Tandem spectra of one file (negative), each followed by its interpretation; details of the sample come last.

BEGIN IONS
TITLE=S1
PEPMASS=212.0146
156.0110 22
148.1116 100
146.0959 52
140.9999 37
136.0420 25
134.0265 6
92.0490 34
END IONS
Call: No formula scored well. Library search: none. The spectrum may be mixed. RT = 5.8 min Collision energy 30.

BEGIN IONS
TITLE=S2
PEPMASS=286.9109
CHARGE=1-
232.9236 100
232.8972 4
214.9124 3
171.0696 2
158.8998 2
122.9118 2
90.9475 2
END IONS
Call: Likely inorganic or metal-containing ion. A better scan would help confirm this. Confidence 0.78. RT = 5.8 min Collision energy 30.

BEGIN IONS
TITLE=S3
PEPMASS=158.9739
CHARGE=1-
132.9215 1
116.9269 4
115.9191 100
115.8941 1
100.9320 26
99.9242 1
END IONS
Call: Likely inorganic or metal-containing ion. Confidence 0.80. RT = 5.8 min Collision energy 30.

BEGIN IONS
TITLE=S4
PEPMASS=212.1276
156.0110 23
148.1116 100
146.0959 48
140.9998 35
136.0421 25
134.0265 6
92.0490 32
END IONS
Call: Precursor loses CH2O2 + H2O to 148.1116. No formula scored well. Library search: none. The spectrum may be mixed. RT = 5.8 min Collision energy 30.

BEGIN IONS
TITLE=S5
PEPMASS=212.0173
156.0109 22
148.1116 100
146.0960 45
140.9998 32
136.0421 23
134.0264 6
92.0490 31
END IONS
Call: No formula scored well. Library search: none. The spectrum may be mixed. RT = 5.8 min Collision energy 30.

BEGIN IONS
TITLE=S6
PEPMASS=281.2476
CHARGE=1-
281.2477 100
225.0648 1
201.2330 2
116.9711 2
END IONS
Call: The ion is C18H33O2-. RT = 5.8 min Collision energy 30.

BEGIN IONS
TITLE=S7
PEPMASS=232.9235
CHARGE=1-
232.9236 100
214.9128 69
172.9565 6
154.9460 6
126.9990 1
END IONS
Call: Likely inorganic or metal-containing ion. Confidence 0.80. RT = 5.8 min Collision energy 30.

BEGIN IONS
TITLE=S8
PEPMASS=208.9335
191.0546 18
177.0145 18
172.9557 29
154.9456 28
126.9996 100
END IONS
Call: Likely inorganic or metal-containing ion. A better scan would help confirm this. Confidence 0.78. RT = 5.8 min Collision energy 30.

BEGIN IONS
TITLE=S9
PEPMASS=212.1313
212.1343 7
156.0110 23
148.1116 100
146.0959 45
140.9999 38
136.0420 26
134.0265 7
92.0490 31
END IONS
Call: No formula scored well. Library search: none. The spectrum may be mixed. RT = 5.8 min Collision energy 30.

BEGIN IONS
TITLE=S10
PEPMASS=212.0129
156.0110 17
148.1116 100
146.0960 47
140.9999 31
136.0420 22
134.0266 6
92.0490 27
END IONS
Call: No formula scored well. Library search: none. The spectrum may be mixed. RT = 5.8 min Collision energy 30.

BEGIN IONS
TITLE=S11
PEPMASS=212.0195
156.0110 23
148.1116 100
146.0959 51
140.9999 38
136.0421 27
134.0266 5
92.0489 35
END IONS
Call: No formula scored well. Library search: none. The spectrum may be mixed. RT = 5.8 min Collision energy 30.

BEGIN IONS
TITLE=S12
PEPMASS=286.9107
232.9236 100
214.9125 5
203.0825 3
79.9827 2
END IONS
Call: Likely inorganic or metal-containing ion. A better scan would help confirm this. Confidence 0.78. RT = 5.8 min Collision energy 30.

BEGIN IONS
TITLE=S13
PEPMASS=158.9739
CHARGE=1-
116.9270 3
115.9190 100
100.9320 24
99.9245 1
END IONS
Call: Likely inorganic or metal-containing ion. Confidence 0.80. RT = 5.8 min Collision energy 30.

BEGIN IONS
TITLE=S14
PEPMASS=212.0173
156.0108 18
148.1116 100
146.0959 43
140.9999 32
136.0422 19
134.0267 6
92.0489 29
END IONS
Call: No formula scored well. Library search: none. The spectrum may be mixed. RT = 5.8 min Collision energy 30.

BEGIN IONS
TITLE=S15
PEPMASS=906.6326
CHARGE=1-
906.6323 100 C48H92NO12S- precursor
742.1931 1
540.2833 1 C24H46NO10S-
398.8920 1
389.3171 1 C29H41-
358.9053 1
354.2646 1
241.0019 1
115.9136 1
96.9586 17 HO4S-
84.9213 1
80.9389 1
79.9561 1
END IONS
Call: Ion formula probably C48H92NO12S-. Likely class: Sphingolipids. Confidence 0.77. RT = 5.8 min Collision energy 30.

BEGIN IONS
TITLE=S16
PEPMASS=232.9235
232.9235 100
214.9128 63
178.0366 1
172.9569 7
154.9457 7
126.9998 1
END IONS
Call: Likely inorganic or metal-containing ion. Confidence 0.80. RT = 5.8 min Collision energy 30.

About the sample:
Species: Homo sapiens
Mass spectrometer: Thermo Q Exactive Plus Orbitrap
Time: time point 11
Material: jejunum lumen supernatant
Method: CSH, negative mode
This injection: factor: Time point 11
Title: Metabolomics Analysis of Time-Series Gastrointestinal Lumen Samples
